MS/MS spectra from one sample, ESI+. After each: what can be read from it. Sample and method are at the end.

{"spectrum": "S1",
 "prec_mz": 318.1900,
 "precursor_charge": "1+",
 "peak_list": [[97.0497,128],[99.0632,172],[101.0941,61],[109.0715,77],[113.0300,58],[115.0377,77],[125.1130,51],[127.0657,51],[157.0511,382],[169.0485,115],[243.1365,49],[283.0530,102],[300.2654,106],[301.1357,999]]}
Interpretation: Best ion formula, uncertain: C15H28NO6+. This scan alone may not settle the call. Some main peaks are unassigned, so the spectrum may be mixed. Elutes at 220 s.

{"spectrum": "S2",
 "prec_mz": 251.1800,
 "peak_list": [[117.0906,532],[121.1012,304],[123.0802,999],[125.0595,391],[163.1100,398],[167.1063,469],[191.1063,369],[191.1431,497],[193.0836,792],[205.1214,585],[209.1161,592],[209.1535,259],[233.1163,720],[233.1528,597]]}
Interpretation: Fragments with one fitting formula: 121.1012 C9H13+, 117.0906 C6H13O2+. No formula scored well. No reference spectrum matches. Elutes at 177 s.

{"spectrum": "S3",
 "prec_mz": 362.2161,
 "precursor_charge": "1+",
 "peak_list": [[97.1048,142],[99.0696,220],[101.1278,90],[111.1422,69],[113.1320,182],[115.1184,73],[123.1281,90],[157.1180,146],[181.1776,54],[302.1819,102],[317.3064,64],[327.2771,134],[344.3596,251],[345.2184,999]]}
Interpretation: Composition C17H32NO7+; not identified further. This scan alone may not settle the call. Some main peaks are unassigned, so the spectrum may be mixed. Elutes at 196 s.

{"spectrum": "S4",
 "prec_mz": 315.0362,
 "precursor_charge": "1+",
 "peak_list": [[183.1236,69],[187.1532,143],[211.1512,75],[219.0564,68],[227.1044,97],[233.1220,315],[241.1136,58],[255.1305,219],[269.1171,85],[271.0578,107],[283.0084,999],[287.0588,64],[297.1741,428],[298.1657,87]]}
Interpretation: Likely inorganic or metal-containing ion. This scan alone may not settle the call. Estimated probability 0.78. Elutes at 163 s.

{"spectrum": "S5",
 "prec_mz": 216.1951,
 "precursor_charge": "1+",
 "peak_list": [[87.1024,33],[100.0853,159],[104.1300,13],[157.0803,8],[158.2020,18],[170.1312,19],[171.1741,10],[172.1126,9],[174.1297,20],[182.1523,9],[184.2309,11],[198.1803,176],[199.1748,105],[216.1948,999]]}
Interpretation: Best ion formula, uncertain: C12H26NO2+. Elutes at 201 s.

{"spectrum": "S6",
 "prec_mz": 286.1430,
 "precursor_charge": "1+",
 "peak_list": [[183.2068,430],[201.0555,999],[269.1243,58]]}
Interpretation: Best ion formula, uncertain: C17H20NO3+. Elutes at 231 s.

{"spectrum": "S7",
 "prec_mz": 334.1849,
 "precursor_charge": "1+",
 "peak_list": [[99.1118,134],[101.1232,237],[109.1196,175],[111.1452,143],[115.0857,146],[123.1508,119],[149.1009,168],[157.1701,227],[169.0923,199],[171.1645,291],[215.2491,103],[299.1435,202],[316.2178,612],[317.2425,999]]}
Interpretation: Composition C15H28NO7+; not identified further. This scan alone may not settle the call. Some main peaks are unassigned, so the spectrum may be mixed. Elutes at 205 s.

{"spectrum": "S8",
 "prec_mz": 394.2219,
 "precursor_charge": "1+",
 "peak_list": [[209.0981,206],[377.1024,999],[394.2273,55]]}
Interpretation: Composition C21H32NO6+; not identified further. This scan alone may not settle the call. Some main peaks are unassigned, so the spectrum may be mixed. Elutes at 173 s.

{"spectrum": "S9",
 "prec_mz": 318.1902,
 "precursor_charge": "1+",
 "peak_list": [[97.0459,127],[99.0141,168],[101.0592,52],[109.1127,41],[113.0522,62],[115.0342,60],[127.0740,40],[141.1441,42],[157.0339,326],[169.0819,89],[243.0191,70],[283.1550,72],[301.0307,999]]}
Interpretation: Composition C15H28NO6+; not identified further. This scan alone may not settle the call. Some main peaks are unassigned, so the spectrum may be mixed. Elutes at 177 s.

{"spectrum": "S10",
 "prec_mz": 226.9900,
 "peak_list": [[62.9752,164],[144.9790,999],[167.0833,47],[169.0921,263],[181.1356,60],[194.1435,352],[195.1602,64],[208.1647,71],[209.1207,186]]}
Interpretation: Likely inorganic or metal-containing ion. This scan alone may not settle the call. Estimated probability 0.77. Elutes at 164 s.

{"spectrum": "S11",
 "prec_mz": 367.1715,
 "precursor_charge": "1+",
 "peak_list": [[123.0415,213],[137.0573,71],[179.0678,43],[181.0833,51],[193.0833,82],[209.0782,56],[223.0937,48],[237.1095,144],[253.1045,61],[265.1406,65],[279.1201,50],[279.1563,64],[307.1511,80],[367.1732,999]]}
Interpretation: Neutral losses: C2H4O2 to 307.1511. Likely formula C17H28O7 ([M+Na]+, ion C17H28NaO7+). Estimated probability 0.84. Elutes at 170 s.

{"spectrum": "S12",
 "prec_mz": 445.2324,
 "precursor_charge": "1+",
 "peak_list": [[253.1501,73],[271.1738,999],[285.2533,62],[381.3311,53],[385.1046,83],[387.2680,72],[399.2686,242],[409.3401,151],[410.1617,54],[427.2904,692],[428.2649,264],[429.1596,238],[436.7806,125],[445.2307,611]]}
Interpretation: Best ion formula, uncertain: C24H33N2O6+. This scan alone may not settle the call. Some main peaks are unassigned, so the spectrum may be mixed. Elutes at 218 s.

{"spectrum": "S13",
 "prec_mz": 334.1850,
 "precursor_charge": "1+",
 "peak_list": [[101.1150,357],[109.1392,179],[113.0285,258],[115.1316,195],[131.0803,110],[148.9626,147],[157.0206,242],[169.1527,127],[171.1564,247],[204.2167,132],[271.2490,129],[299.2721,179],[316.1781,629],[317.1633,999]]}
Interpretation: Composition C15H28NO7+; not identified further. This scan alone may not settle the call. Elutes at 230 s.

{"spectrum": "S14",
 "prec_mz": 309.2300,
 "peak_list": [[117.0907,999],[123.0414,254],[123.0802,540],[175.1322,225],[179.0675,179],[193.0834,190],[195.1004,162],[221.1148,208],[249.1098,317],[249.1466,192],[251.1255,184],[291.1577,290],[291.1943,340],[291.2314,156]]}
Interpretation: Fragments with one fitting formula: 117.0907 C6H13O2+. No formula scored well. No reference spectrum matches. Elutes at 181 s.

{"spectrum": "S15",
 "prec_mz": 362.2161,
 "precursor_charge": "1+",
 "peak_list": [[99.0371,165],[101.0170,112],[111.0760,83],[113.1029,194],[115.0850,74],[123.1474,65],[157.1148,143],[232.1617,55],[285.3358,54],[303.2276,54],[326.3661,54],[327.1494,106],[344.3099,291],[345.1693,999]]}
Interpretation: Composition C17H32NO7+; not identified further. This scan alone may not settle the call. Some main peaks are unassigned, so the spectrum may be mixed. Elutes at 217 s.

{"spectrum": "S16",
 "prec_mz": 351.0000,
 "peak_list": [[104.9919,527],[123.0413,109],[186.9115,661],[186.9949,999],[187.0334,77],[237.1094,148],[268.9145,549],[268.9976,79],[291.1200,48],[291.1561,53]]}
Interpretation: Reads as salt cluster ion (C8H12O8Na5+). This scan alone may not settle the call. Estimated probability 0.86. Elutes at 160 s.

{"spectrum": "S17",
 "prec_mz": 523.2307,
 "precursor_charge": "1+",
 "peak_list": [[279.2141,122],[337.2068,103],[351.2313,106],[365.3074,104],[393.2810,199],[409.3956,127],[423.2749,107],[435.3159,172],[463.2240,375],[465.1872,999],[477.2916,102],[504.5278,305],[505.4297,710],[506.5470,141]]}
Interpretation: Best ion formula, uncertain: C28H36NaO8+. This scan alone may not settle the call. Elutes at 246 s.

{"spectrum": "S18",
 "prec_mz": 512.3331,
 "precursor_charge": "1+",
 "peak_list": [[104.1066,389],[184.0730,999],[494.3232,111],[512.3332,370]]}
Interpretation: Neutral losses: H2O to 494.3232. Assigned ions: 494.3232 C24H49NO7P+, 184.0730 C5H15NO4P+, 104.1066 C5H14NO+. A weak lead: LPC 16:0;O, C24H50NO8P, [M+H]+. Estimated probability 0.99. Elutes at 221 s.

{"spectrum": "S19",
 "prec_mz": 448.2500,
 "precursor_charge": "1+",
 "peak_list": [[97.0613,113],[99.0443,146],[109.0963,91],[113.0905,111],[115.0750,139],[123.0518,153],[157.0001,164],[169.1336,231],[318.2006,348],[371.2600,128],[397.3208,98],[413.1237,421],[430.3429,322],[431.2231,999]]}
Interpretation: Neutral losses: NH3 to 431.2231. Fragments with one fitting formula: 169.1336 C9H17N2O+, 115.0750 C6H11O2+, 99.0443 C5H7O2+. No formula scored well. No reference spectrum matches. Elutes at 187 s.

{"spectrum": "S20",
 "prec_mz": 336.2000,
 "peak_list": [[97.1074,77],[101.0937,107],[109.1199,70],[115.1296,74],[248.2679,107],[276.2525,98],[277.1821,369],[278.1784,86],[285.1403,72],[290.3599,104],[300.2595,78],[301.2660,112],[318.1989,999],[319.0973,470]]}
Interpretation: Best ion formula, uncertain: C15H30NO7+. Another ion of the same compound would help confirm this. Elutes at 197 s.

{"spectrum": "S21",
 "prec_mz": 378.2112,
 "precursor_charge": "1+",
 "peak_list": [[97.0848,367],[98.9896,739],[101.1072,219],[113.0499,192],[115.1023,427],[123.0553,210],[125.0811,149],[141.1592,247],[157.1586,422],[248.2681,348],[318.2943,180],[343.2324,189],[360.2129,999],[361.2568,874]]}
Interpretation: Best ion formula, uncertain: C17H32NO8+. This scan alone may not settle the call. Some main peaks are unassigned, so the spectrum may be mixed. Elutes at 192 s.

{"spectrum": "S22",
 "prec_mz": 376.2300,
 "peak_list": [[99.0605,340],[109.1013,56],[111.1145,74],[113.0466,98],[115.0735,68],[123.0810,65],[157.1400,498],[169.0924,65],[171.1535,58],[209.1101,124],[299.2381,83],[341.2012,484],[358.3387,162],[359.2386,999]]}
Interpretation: Best ion formula, uncertain: C18H34NO7+. This scan alone may not settle the call. Some main peaks are unassigned, so the spectrum may be mixed. Elutes at 190 s.

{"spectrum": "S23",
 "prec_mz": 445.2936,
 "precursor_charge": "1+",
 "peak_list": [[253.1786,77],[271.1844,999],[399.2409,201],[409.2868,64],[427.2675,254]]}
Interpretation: Composition C27H41O5+; not identified further. This scan alone may not settle the call. Some main peaks are unassigned, so the spectrum may be mixed. Elutes at 236 s.

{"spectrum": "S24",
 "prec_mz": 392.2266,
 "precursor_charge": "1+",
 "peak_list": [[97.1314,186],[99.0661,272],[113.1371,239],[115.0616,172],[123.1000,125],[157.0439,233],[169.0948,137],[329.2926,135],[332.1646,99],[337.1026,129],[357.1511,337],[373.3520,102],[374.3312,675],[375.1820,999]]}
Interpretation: Best ion formula, uncertain: C19H30N5O4+. This scan alone may not settle the call. Elutes at 178 s.

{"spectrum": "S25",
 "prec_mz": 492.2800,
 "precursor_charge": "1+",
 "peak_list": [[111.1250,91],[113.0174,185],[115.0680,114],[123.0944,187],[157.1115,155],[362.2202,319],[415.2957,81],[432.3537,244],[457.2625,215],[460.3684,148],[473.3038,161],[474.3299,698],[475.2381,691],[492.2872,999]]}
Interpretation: No formula scored well. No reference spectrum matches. Elutes at 193 s.

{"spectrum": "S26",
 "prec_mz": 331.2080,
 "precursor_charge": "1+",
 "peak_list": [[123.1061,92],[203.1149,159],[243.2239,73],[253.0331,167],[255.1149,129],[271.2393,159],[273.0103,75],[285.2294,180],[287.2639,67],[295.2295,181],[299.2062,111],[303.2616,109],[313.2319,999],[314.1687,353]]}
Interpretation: Best ion formula, uncertain: C15H32NaO6+. Another ion of the same compound would help confirm this. Elutes at 183 s.

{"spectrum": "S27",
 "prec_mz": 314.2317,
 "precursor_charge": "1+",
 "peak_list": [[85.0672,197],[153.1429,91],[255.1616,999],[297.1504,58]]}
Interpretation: Composition C17H32NO4+; not identified further. This scan alone may not settle the call. Elutes at 188 s.

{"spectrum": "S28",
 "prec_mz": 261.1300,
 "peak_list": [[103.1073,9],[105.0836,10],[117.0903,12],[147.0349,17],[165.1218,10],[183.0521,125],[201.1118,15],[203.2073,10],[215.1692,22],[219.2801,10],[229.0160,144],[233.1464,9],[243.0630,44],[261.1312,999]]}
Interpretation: Composition C10H22NaO6+; not identified further. Another ion of the same compound would help confirm this. Elutes at 160 s.

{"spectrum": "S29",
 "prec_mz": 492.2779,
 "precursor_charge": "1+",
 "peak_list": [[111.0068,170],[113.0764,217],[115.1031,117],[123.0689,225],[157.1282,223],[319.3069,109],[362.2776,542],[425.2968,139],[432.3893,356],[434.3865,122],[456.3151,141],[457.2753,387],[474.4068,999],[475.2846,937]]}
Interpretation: Composition C23H42NO10+; not identified further. This scan alone may not settle the call. Elutes at 239 s.

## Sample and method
Organism or sample type: Homo sapiens
Instrument: LTQ Velos ETD
Method: LC-MS/MS lipidomics, positive mode
Material: blood plasma
Title: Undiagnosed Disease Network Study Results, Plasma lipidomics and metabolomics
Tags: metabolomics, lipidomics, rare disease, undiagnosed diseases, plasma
